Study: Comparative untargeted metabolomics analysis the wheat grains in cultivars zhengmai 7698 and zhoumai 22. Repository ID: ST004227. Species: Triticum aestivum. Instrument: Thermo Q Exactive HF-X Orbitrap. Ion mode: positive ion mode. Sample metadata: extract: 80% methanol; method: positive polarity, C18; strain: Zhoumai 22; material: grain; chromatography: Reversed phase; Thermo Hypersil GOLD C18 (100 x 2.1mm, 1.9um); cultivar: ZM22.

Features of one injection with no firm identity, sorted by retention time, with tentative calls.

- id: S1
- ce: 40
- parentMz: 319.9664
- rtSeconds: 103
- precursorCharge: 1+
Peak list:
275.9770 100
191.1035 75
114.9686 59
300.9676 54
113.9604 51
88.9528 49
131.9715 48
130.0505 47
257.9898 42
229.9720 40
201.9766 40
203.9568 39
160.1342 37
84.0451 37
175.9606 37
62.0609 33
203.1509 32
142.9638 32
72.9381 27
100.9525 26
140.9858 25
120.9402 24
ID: Reads as inorganic or metal-containing ion.

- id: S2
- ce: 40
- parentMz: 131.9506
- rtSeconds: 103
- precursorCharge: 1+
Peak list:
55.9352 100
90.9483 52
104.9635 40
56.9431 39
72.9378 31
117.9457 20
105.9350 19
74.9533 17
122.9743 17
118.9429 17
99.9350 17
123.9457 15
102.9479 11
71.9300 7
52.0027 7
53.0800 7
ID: Reads as inorganic or metal-containing ion. The spectrum may be mixed.

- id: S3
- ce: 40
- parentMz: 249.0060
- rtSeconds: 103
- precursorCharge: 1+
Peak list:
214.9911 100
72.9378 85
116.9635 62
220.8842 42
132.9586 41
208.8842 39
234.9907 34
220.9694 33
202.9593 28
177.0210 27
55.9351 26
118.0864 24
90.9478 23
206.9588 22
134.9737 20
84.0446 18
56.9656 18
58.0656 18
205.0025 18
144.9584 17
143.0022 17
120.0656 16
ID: Reads as inorganic or metal-containing ion. The spectrum may be mixed.
